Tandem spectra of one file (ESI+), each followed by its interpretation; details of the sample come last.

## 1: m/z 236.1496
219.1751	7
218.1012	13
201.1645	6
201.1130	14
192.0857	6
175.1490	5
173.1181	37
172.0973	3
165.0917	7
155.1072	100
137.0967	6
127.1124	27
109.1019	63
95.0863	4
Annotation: Precursor loses H2O + NH3 to 201.1130. Main product ions: 155.1072 C9H15O2+, 109.1019 C8H13+. Tentatively 2-Hydroxydecanedioic acid, O=C(O)CCCCCCCC(O)C(=O)O (C10H18O5, [M+NH4]+). tR 733 s.
Ranked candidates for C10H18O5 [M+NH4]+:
2-Hydroxydecanedioic acid, O=C(O)CCCCCCCC(O)C(=O)O 0.51
not listed 0.49

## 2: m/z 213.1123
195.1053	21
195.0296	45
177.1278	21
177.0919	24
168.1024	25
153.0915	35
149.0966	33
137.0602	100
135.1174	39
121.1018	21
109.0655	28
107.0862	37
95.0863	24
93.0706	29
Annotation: Precursor loses 2 H2O to 177.0919, C2H4O2 to 153.0915, CH2O2 + H2O to 149.0966. Fragment formulas: 137.0602 C8H9O2+, 135.1174 C10H15+, 107.0862 C8H11+. Likely formula C11H16O4 ([M+H]+, ion C11H17O4+). tR 733 s.

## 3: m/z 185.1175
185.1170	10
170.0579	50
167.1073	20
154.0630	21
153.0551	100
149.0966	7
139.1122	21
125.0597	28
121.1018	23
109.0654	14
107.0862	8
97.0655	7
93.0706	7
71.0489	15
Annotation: Precursor loses H2O to 167.1073, CH2O2 to 139.1122, CH2O2 + H2O to 121.1018. The ion is C10H17O3+. tR 753 s.

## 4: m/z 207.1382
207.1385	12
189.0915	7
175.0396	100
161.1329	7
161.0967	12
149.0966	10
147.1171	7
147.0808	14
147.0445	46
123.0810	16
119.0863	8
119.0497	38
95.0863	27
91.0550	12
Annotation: Precursor loses C2H6O to 161.0967. Fragment formulas: 161.0967 C11H13O+, 147.0808 C10H11O+, 123.0810 C8H11O+, 119.0497 C8H7O+, 95.0863 C7H11+, 91.0550 C7H7+. The ion is C13H19O2+. tR 731 s.

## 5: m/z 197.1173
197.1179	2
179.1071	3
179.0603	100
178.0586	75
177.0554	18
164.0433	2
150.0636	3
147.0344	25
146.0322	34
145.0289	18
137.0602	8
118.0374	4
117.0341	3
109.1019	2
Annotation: The ion is C11H17O3+. This scan alone may not settle the call. Much of the strong signal is not assigned to this ion. tR 755 s.

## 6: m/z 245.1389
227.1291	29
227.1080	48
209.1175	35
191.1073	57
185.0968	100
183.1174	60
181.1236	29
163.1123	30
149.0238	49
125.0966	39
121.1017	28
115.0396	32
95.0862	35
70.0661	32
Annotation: Precursor loses H2O to 227.1291, 2 H2O to 209.1175, 3 H2O to 191.1073, CH2O2 + H2O to 181.1236. Low-mass fragments fit 121.1017 C9H13+, 115.0396 C5H7O3+, 95.0862 C7H11+, 70.0661 C4H8N+. Possible markers: 70.0661 (proline immonium). tR 750 s.

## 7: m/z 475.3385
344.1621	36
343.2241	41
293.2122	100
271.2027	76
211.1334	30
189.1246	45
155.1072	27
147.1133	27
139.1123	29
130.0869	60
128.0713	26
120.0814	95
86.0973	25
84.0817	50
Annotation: Main product ions: 343.2241 C17H31N2O5+, 271.2027 C14H27N2O3+, 189.1246 C8H17N2O3+, 130.0869 C6H12NO2+, 120.0814 C8H10N+, 84.0817 C5H10N+. Best ion formula, uncertain: C24H47N2O7+. tR 733 s.

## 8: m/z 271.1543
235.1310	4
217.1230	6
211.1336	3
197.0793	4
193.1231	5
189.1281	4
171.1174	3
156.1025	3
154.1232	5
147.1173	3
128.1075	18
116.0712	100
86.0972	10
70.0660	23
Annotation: Low-mass fragments fit 86.0972 C5H12N+, 70.0660 C4H8N+. Possible markers: 70.0660 (proline immonium). tR 731 s.

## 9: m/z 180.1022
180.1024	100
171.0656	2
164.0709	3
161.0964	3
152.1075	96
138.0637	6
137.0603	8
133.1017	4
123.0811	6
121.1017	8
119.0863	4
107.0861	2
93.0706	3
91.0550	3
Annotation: Precursor loses CO to 152.1075. Fragments: 152.1075 C9H14NO+, 137.0603 C8H9O2+, 123.0811 C8H11O+, 121.1017 C9H13+, 119.0863 C9H11+. Likely formula C10H13NO2 ([M+H]+, ion C10H14NO2+). tR 748 s.
Ranked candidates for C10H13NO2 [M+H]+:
fusaric acid, CCCCc1ccc(C(=O)O)nc1 0.23
not listed 0.77

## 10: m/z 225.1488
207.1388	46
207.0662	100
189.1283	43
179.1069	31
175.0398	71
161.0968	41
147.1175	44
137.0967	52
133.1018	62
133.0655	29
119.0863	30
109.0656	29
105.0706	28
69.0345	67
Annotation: Precursor loses H2O to 207.1388, 2 H2O to 189.1283, C2H6O to 179.1069. Fragment formulas: 207.1388 C13H19O2+, 189.1283 C13H17O+, 147.1175 C11H15+, 137.0967 C9H13O+, 133.1018 C10H13+, 69.0345 C4H5O+. Likely formula C13H20O3 ([M+H]+, ion C13H21O3+). tR 744 s.

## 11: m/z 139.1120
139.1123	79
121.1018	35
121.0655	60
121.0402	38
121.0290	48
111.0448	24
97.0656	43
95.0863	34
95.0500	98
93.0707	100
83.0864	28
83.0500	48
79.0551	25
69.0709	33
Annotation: Precursor loses H2O to 121.1018, C3H6 to 97.0656, C2H6O to 93.0707, C4H8 to 83.0500. Likely formula C9H14O ([M+H]+, ion C9H15O+). tR 750 s.

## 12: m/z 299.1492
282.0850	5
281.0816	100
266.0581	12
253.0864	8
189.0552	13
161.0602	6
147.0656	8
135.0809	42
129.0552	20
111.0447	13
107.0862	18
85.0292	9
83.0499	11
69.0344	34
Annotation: Best ion formula, uncertain: C15H23O6+. This scan alone may not settle the call. tR 758 s.

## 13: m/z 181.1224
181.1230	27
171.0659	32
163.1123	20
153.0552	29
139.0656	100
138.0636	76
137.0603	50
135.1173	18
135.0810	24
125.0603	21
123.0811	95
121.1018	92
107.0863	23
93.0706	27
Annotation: Precursor loses H2O to 163.1123, C2H6O to 135.0810, C4H8 to 125.0603, C2H4O2 to 121.1018. Peaks explained: 137.0603 C8H9O2+, 123.0811 C8H11O+, 121.1018 C9H13+. The ion is C11H17O2+. tR 732 s.
Ranked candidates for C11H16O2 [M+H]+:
Dihydroactinidiolide, CC1(C)CCCC2(C)OC(=O)C=C12 0.12
CC1=C(C)C2(C)CC(=O)OC2(C)C1 0.04
4,7-dimethyl-3,4,5,6,7,8-hexahydrochromen-2-one, CC1CCC2=C(C1)OC(=O)CC2C 0.04
not listed 0.80

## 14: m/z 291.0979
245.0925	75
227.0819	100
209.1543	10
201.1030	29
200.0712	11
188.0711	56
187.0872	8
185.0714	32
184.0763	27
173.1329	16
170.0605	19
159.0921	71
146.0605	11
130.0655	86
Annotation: Precursor loses CH2O2 to 245.0925, CH2O2 + H2O to 227.0819. Tentatively Malonyltryptophan, O=C(O)CC(=O)NC(Cc1c[nH]c2ccccc12)C(=O)O (C14H14N2O5, [M+H]+). Likely class: Carboxylic acids and derivatives. tR 752 s.
Ranked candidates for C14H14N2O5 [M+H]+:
Malonyltryptophan, O=C(O)CC(=O)NC(Cc1c[nH]c2ccccc12)C(=O)O 0.66
not listed 0.34

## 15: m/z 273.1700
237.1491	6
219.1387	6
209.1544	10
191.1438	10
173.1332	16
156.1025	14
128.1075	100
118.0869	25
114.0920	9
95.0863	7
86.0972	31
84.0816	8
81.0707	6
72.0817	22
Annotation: Precursor loses CH2O2 + H2O to 209.1544. Low-mass fragments fit 114.0920 C6H12NO+, 95.0863 C7H11+, 86.0972 C5H12N+, 84.0816 C5H10N+, 72.0817 C4H10N+. Possible markers: 86.0972 (leucine or isoleucine immonium). tR 752 s.

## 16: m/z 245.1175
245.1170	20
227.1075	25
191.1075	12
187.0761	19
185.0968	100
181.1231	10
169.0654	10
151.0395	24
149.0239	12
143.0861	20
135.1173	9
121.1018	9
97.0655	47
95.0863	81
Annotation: Precursor loses H2O to 227.1075, C2H4O2 to 185.0968. The ion is C15H17O3+. This scan alone may not settle the call. tR 734 s.

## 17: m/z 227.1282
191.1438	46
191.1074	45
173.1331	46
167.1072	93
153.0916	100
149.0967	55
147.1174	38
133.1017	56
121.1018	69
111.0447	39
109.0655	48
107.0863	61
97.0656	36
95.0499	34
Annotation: Precursor loses 2 H2O to 191.1074, C2H4O2 to 167.1072. Likely formula C12H18O4 ([M+H]+, ion C12H19O4+). This scan alone may not settle the call. tR 745 s.

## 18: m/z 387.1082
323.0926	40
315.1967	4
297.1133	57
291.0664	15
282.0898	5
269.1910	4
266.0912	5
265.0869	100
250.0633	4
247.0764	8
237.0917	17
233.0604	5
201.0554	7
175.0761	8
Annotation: Precursor loses CH2O2 + H2O to 323.0926. Fragments: 323.0926 C19H15O5+, 297.1133 C18H17O4+, 265.0869 C17H13O3+. Tentatively DCA-CC, COc1cc(C2Oc3c(OC)cc(C=CC(=O)O)cc3C2C(=O)O)ccc1O or a related isomer (C20H18O8, [M+H]+). tR 751 s.
Ranked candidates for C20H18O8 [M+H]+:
COc1cc(C=C2C(=O)OC(c3ccc(O)c(OC)c3)C2C(=O)O)ccc1O 0.08
COc1cc(C=C(C(=O)O)C(=Cc2ccc(O)c(OC)c2)C(=O)O)ccc1O 0.06
DCA-CC, COc1cc(C2Oc3c(OC)cc(C=CC(=O)O)cc3C2C(=O)O)ccc1O 0.05
COc1cc(C=C(C(=O)O)c2c(C=CC(=O)O)ccc(OC)c2O)ccc1O 0.03
not listed 0.78

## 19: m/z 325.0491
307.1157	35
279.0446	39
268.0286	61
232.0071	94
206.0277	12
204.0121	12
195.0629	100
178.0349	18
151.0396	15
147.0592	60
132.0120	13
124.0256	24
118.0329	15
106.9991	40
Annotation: Precursor loses CH2O2 to 279.0446. Formula candidates: C13H13N2O6S+ (83% of fragment height). Top candidate: [M+H]+ of C13H12N2O6S. tR 747 s.

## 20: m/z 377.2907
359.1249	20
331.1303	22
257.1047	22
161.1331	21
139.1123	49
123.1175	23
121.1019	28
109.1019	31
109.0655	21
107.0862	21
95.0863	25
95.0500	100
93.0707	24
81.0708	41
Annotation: Low-mass fragments fit 121.1019 C9H13+, 109.1019 C8H13+, 95.0863 C7H11+, 95.0500 C6H7O+, 81.0708 C6H9+. tR 740 s.

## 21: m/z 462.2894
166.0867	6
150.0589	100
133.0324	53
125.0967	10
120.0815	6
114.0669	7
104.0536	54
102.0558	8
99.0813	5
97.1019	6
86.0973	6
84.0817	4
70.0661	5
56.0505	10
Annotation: Best ion formula, uncertain: C23H44NO6S+. tR 737 s.

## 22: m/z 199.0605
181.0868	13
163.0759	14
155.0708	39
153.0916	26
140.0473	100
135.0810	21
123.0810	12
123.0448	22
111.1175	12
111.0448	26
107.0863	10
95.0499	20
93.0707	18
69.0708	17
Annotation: Precursor loses CO2 to 155.0708. Fragments: 155.0708 C8H11O3+, 123.0448 C7H7O2+, 111.0448 C6H7O2+, 95.0499 C6H7O+, 93.0707 C7H9+, 69.0708 C5H9+. Tentatively Syringic acid, COc1cc(C(=O)O)cc(OC)c1O (C9H10O5, [M+H]+). tR 747 s.
Ranked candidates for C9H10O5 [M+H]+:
Syringic acid, COc1cc(C(=O)O)cc(OC)c1O 0.58
3-Hydroxy-4,5-dimethoxybenzoic acid, COc1cc(C(=O)O)cc(O)c1OC 0.10
not listed 0.32

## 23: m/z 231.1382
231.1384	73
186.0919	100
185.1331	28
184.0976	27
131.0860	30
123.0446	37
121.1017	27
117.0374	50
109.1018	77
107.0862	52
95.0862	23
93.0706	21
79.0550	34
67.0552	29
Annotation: Precursor loses CH2O2 to 185.1331. The ion is C15H19O2+. This scan alone may not settle the call. tR 755 s.
Ranked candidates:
Atractylenolide III, C=C1CCCC2(C)CC3(O)OC(=O)C(C)=C3CC12 as [M+H-H2O]+ 0.09
CC1=C2CC3C(C)(O)C4CC4C3(C)CC2OC1=O as [M+H-H2O]+ 0.09
C=C1C2CC2C2(C)CC3OC(=O)C(C)=C3CC12 as [M+H]+ 0.04
not listed 0.78

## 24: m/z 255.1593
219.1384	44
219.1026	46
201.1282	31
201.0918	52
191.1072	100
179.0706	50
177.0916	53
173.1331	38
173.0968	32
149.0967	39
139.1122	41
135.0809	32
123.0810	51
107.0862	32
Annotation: Precursor loses 2 H2O to 219.1384, 3 H2O to 201.1282. Likely formula C14H22O4 ([M+H]+, ion C14H23O4+). This scan alone may not settle the call. tR 742 s.

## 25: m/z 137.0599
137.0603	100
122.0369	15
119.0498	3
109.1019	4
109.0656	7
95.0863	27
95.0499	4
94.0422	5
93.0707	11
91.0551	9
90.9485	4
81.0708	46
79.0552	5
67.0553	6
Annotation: Precursor loses CO to 109.0656, CO2 to 93.0707, CH2O2 to 91.0551. Likely formula C8H8O2 ([M+H]+, ion C8H9O2+). tR 743 s.
Ranked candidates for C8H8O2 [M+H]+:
Phenylacetic acid, O=C(O)Cc1ccccc1 0.09
4-Hydroxyphenylacetaldehyde, O=CCc1ccc(O)cc1 0.04
not listed 0.87

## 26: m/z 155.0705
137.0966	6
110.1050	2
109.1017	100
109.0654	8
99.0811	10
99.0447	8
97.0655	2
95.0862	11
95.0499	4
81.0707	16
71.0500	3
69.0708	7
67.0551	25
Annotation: Precursor loses C2H2O3 to 81.0707. Likely formula C8H10O3 ([M+H]+, ion C8H11O3+). Much of the strong signal is not assigned to this ion. tR 748 s.

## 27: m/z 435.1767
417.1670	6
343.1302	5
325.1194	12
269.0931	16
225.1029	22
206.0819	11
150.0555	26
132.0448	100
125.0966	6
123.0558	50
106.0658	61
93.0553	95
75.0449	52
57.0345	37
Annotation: Likely formula C21H26N2O8 ([M+H]+, ion C21H27N2O8+). Likely class: Benzene and substituted derivatives. tR 758 s.
Ranked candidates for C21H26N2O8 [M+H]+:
O=C(Nc1ccc(Cc2ccc(NC(=O)OCC(O)CO)cc2)cc1)OCC(O)CO (in silico) 0.20
O=C(Nc1ccc(Cc2ccc(NC(=O)OC(CO)CO)cc2)cc1)OC(CO)CO 0.03
not listed 0.77

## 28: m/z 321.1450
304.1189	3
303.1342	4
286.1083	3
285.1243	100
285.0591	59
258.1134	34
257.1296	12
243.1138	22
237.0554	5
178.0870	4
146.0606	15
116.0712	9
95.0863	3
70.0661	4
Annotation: Precursor loses 2 H2O to 285.1243, CH2O2 + H2O to 257.1296. Fragment formulas: 285.1243 C16H17N2O3+, 258.1134 C15H16NO3+. Likely formula C16H20N2O5 ([M+H]+, ion C16H21N2O5+). tR 747 s.

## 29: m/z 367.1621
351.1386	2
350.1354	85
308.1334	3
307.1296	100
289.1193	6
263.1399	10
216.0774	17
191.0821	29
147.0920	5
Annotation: Precursor loses NH3 to 350.1354. Main product ions: 350.1354 C16H20N3O6+, 307.1296 C15H19N2O5+. Likely formula C16H19N3O6 ([M+NH4]+, ion C16H23N4O6+). tR 736 s.

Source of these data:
Organism or sample type: Mus musculus
MS platform: Q-Exactive
Study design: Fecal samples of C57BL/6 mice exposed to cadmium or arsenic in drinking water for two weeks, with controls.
Run details: method: nanoLC Q-Exactive positive DDA; material: feces; medium: drinking water; time: 2 weeks exposure; strain: C57BL/6
Study: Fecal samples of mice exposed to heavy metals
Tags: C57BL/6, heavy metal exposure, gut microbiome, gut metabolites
